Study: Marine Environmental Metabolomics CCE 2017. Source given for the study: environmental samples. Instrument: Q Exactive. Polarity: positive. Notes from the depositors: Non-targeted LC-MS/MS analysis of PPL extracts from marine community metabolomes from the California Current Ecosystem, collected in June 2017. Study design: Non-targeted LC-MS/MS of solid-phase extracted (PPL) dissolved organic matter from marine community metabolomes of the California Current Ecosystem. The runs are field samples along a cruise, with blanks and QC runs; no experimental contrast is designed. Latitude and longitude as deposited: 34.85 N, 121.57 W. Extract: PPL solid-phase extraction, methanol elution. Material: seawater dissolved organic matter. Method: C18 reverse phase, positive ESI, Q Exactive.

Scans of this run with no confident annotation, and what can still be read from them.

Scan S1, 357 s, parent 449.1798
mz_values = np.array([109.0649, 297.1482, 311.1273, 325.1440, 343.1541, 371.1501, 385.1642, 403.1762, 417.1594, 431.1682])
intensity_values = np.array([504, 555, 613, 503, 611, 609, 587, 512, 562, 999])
Likely formula C23H28O9 ([M+H]+, ion C23H29O9+). (p = 0.84).
Peak assignments: 403.1762 C22H27O7+; 385.1642 C22H25O6+; 371.1501 C21H23O6+; 343.1541 C20H23O5+; 325.1440 C20H21O4+; 311.1273 C19H19O4+; 297.1482 C19H21O3+; 109.0649 C7H9O+

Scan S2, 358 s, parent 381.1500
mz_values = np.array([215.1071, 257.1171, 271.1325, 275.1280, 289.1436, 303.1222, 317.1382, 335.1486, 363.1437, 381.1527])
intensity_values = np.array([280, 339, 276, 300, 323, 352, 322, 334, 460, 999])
Probably not a sample metabolite as such: calcium adduct ion, CaC14H31NO6S+. (p = 0.60)

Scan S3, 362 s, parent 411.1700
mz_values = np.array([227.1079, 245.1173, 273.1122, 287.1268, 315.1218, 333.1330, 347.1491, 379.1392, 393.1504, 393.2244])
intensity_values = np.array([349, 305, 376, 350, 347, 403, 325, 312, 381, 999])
Probably not a sample metabolite as such: calcium adduct ion, CaC16H34NO6Cl+. (p = 0.51)

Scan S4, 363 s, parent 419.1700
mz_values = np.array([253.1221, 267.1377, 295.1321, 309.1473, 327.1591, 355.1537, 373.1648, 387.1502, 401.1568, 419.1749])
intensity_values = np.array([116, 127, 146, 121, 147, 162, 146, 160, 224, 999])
Precursor loses CH2O2 to 373.1648, CH2O2 + H2O to 355.1537.

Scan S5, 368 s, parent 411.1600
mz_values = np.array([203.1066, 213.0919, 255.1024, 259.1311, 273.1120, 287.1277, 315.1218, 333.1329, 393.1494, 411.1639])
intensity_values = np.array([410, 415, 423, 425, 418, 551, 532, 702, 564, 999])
Probably not a sample metabolite as such: calcium adduct ion, CaC15H33NO7S+. (p = 0.72)

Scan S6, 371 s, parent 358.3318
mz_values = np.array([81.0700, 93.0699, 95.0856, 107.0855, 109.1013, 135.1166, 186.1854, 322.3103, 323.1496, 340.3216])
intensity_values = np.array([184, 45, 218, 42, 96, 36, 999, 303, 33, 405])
Likely formula C21H43NO3 ([M+H]+, ion C21H44NO3+). (p = 0.84).
Peak assignments: 340.3216 C21H42NO2+; 322.3103 C21H40NO+; 186.1854 C11H24NO+; 109.1013 C8H13+; 107.0855 C8H11+; 95.0856 C7H11+; 93.0699 C7H9+; 81.0700 C6H9+

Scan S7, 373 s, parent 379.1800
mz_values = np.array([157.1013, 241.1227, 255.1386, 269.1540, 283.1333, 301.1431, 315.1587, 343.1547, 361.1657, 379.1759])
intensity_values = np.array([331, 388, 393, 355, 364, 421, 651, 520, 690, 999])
Probably not a sample metabolite as such: calcium adduct ion, CaC16H34NO4Cl+. (p = 0.53)

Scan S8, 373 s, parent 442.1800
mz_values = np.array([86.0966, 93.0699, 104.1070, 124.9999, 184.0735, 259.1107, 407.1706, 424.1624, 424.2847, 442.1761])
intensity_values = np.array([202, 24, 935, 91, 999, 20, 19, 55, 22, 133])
Low-mass fragments fit 104.1070 C5H14NO+, 86.0966 C5H12N+.

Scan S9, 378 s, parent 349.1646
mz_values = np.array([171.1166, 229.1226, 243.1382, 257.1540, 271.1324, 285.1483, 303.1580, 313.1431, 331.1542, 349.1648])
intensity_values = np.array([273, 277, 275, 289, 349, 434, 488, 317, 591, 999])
Likely formula C19H24O6 ([M+H]+, ion C19H25O6+). (p = 0.88).
Peak assignments: 349.1648 C19H25O6+ (precursor); 331.1542 C19H23O5+; 313.1431 C19H21O4+; 285.1483 C18H21O3+; 271.1324 C17H19O3+; 257.1540 C17H21O2+; 243.1382 C16H19O2+; 229.1226 C15H17O2+; 171.1166 C13H15+

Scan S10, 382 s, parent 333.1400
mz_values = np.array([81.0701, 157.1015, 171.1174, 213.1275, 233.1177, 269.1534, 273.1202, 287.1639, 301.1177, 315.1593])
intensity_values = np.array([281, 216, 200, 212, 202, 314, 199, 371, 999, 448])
Reads as metal adduct ion. (p = 0.58)

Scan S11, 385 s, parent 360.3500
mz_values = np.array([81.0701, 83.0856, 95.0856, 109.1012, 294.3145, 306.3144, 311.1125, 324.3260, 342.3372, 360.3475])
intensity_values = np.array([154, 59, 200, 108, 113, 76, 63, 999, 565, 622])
Tentative composition C21H46NO3+. (p = 0.79).
Peak assignments: 360.3475 C21H46NO3+ (precursor); 342.3372 C21H44NO2+; 324.3260 C21H42NO+; 109.1012 C8H13+; 95.0856 C7H11+; 83.0856 C6H11+; 81.0701 C6H9+

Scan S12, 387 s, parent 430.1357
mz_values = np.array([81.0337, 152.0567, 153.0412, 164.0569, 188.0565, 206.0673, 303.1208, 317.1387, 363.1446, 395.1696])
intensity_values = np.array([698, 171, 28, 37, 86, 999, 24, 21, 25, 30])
Candidate ion formulas, none certain: C19H28NO6S2+ (score 0.09, explains 76%). Low-mass fragments fit 81.0337 C5H5O+.

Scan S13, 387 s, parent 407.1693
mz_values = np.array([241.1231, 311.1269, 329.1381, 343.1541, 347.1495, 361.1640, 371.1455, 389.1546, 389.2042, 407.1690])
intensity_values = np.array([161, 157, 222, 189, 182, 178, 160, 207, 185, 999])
Likely formula C21H26O8 ([M+H]+, ion C21H27O8+). (p = 0.84).
Peak assignments: 407.1690 C21H27O8+ (precursor); 361.1640 C20H25O6+; 347.1495 C19H23O6+; 343.1541 C20H23O5+; 329.1381 C19H21O5+; 311.1269 C19H19O4+; 241.1231 C16H17O2+
Structure candidates for C21H26O8 [M+H]+, most likely first: COC(=O)CC1C(C)C(=O)OC2CC3C(C)=CC(=O)C(O)C3(C)C3C(=O)OCC213, p=0.07; COC(=O)C12OC1CCC1C3(C)CC(C4=CC(=O)OC4O)OC(=O)C3CCC12C, p=0.06; Ailantinol A, COC(=O)C(C)C1CC(=O)OC2CC3C(C)=CC(=O)C(O)C3(C)C3C(=O)OCC213, p=0.06; COC(=O)C(C)=C1CCC23C4CC(C(C)(C)C)C25C(OC(=O)C5O)OC13C(=O)O4, p=0.03; not listed, p=0.78

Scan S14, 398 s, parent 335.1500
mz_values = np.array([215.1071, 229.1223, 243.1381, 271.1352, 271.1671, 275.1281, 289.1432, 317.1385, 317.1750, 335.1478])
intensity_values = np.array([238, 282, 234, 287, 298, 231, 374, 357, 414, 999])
Likely formula C18H22O6 ([M+H]+, ion C18H23O6+). (p = 0.74).
Peak assignments: 335.1478 C18H23O6+ (precursor); 317.1385 C18H21O5+; 289.1432 C17H21O4+; 275.1281 C16H19O4+; 243.1381 C16H19O2+; 229.1223 C15H17O2+; 215.1071 C14H15O2+

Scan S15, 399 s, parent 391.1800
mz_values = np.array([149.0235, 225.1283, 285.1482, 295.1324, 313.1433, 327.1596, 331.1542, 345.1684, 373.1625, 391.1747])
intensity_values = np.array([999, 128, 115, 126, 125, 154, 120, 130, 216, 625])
Unassigned.

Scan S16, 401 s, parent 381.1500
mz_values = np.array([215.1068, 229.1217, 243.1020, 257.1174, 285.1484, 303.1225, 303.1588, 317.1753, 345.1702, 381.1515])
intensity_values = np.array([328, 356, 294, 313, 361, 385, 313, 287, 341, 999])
Probably not a sample metabolite as such: calcium adduct ion, CaC14H31NO6S+. (p = 0.56)

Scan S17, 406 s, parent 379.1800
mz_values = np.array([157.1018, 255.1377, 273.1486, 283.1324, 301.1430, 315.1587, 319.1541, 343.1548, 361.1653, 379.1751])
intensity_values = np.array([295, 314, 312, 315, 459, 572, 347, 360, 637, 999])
Probably not a sample metabolite as such: calcium adduct ion, CaC16H34NO4Cl+. (p = 0.55)

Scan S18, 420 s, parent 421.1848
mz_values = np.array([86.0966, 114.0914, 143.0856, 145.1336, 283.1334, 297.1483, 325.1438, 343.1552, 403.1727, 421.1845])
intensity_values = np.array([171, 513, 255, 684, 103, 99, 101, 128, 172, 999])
Candidate ion formulas, none certain: C21H26N4NaO4+ (score 0.12, explains 94%). Low-mass fragments fit 145.1336 C7H17N2O+, 143.0856 C11H11+, 114.0914 C6H12NO+, 86.0966 C5H12N+.

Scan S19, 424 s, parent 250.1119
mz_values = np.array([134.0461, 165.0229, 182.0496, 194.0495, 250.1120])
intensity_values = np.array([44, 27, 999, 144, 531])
[M+H]+ of C11H15N5S; best candidate, uncertain: N-(3-methylbut-2-enyl)-2-methylsulfanyl-7H-purin-6-amine, CSc1nc(NCC=C(C)C)c2[nH]cnc2n1. (p = 0.61).
Peak assignments: 250.1120 C11H16N5S+ (precursor); 194.0495 C7H8N5S+; 182.0496 C6H8N5S+; 134.0461 C5H4N5+
Structure candidates for C11H15N5S [M+H]+, most likely first: N-(3-methylbut-2-enyl)-2-methylsulfanyl-7H-purin-6-amine, CSc1nc(NCC=C(C)C)c2[nH]cnc2n1, p=0.61; not listed, p=0.39

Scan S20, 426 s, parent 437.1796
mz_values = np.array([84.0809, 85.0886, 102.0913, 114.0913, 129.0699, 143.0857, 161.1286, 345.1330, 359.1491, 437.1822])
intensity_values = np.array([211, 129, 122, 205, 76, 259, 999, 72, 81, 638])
Low-mass fragments fit 161.1286 C7H17N2O2+, 143.0857 C11H11+, 129.0699 C10H9+, 114.0913 C6H12NO+, 102.0913 C5H12NO+, 84.0809 C5H10N+.

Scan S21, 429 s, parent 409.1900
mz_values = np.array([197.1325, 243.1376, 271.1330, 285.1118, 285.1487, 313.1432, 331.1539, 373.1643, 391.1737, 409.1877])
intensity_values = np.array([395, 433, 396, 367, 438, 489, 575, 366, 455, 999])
Probably not a sample metabolite as such: calcium adduct ion, CaC17H36NO5Cl+. (p = 0.80)

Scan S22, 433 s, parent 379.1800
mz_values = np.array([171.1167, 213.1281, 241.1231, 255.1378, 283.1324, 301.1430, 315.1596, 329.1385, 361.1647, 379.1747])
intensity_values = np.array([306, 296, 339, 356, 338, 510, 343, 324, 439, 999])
Probably not a sample metabolite as such: calcium adduct ion, CaC16H34NO4Cl+. (p = 0.55)

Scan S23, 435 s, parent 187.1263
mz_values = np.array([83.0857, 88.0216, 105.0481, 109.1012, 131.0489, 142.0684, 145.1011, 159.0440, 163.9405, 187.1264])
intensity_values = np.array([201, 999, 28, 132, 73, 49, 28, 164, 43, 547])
Likely formula C9H18N2S ([M+H]+, ion C9H19N2S+). (p = 0.75).
Peak assignments: 187.1264 C9H19N2S+ (precursor); 142.0684 C7H12NS+; 109.1012 C8H13+; 88.0216 C3H6NS+; 83.0857 C6H11+
Structure candidates for C9H18N2S [M+H]+, most likely first: 3-cyclohexyl-1,1-dimethylthiourea, CN(C)C(=S)NC1CCCCC1, p=0.38; not listed, p=0.62

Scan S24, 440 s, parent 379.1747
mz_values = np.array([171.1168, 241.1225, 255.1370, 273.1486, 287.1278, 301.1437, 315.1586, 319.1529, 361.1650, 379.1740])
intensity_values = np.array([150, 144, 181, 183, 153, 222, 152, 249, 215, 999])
Likely formula C20H26O7 ([M+H]+, ion C20H27O7+). (p = 0.88).
Peak assignments: 379.1740 C20H27O7+ (precursor); 361.1650 C20H25O6+; 315.1586 C19H23O4+; 301.1437 C18H21O4+; 287.1278 C17H19O4+; 273.1486 C17H21O3+; 241.1225 C16H17O2+; 171.1168 C13H15+

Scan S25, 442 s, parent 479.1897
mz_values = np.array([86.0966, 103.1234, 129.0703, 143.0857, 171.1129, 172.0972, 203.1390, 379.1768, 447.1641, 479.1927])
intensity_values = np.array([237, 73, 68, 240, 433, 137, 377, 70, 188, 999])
Precursor loses CH4O to 447.1641. Low-mass fragments fit 172.0972 C8H14NO3+, 171.1129 C8H15N2O2+, 143.0857 C11H11+, 129.0703 C10H9+, 103.1234 C5H15N2+, 86.0966 C5H12N+.

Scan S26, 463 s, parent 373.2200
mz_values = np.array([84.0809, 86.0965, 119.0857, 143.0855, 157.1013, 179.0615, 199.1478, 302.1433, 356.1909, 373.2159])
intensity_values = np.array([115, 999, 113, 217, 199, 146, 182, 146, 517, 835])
Low-mass fragments fit 157.1013 C12H13+, 143.0855 C11H11+, 119.0857 C9H11+, 86.0965 C5H12N+, 84.0809 C5H10N+.

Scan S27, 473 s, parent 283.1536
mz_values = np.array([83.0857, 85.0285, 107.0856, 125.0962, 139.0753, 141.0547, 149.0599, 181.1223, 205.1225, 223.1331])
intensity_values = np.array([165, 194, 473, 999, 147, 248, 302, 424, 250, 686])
Likely formula C15H22O5 ([M+H]+, ion C15H23O5+). (p = 0.89).
Peak assignments: 223.1331 C13H19O3+; 205.1225 C13H17O2+; 181.1223 C11H17O2+; 149.0599 C9H9O2+; 141.0547 C7H9O3+; 139.0753 C8H11O2+; 125.0962 C8H13O+; 107.0856 C8H11+; 85.0285 C4H5O2+; 83.0857 C6H11+

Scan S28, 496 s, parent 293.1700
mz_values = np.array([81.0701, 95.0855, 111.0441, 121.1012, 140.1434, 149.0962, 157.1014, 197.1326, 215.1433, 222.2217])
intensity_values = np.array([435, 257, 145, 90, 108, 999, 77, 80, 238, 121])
Candidate ion formulas, none certain: C12H25N2O6+ (score 0.12, explains 73%). Low-mass fragments fit 157.1014 C12H13+, 149.0962 C10H13O+, 140.1434 C9H18N+, 121.1012 C9H13+, 95.0855 C7H11+, 81.0701 C6H9+.

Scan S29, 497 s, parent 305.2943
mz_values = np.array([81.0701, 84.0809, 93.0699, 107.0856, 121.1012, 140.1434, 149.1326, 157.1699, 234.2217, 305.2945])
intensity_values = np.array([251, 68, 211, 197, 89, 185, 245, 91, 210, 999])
Candidate ion formulas, none certain: C20H37N2+ (score 0.76, explains 87%). The first would be C20H36N2 as [M+H]+. Assuming C20H37N2+: fragment formulas: 234.2217 C16H28N+, 157.1699 C9H21N2+, 149.1326 C11H17+, 140.1434 C9H18N+, 121.1012 C9H13+, 107.0856 C8H11+, 93.0699 C7H9+, 84.0809 C5H10N+, 81.0701 C6H9+.

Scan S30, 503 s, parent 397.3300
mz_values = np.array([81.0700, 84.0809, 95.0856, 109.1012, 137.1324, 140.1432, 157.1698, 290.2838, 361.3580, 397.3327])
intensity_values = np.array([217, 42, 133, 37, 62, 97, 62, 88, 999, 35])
Low-mass fragments fit 157.1698 C9H21N2+, 140.1432 C9H18N+, 137.1324 C10H17+, 95.0856 C7H11+, 81.0700 C6H9+.

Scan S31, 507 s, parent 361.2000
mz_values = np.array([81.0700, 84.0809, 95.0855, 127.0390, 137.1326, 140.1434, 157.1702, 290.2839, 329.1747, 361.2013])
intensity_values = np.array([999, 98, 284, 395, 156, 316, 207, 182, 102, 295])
Ion formula C21H29O5+; adduct and structure open. This scan alone may not settle the call. (p = 0.97).
Peak assignments: 361.2013 C21H29O5+ (precursor); 329.1747 C20H25O4+; 137.1326 C10H17+; 127.0390 C6H7O3+; 95.0855 C7H11+; 81.0700 C6H9+

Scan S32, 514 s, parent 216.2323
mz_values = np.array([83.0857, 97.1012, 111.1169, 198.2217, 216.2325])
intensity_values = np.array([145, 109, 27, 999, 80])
Tentatively the lipid SPB 13:0;O (C13H29NO, [M+H]+). (p = 0.59).
Peak assignments: 216.2325 C13H30NO+ (precursor); 198.2217 C13H28N+; 97.1012 C7H13+; 83.0857 C6H11+

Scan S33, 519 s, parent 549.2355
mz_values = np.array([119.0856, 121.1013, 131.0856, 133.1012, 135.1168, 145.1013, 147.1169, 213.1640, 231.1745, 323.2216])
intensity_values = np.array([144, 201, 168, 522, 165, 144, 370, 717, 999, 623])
Tentatively the lipid SQMG 16:4 (C25H40O11S, [M+H]+). (p = 0.68).
Peak assignments: 323.2216 C19H31O4+; 231.1745 C16H23O+; 213.1640 C16H21+; 147.1169 C11H15+; 145.1013 C11H13+; 135.1168 C10H15+; 133.1012 C10H13+; 131.0856 C10H11+; 121.1013 C9H13+; 119.0856 C9H11+

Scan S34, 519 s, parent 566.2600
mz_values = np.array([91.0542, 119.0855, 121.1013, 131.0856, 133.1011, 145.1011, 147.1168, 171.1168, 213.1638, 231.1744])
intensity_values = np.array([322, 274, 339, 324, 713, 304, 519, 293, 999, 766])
Tentatively the lipid SQMG 16:4 (C25H40O11S, [M+NH4]+). (p = 0.56).
Peak assignments: 231.1744 C16H23O+; 213.1638 C16H21+; 171.1168 C13H15+; 147.1168 C11H15+; 145.1011 C11H13+; 133.1011 C10H13+; 131.0856 C10H11+; 121.1013 C9H13+; 119.0855 C9H11+; 91.0542 C7H7+
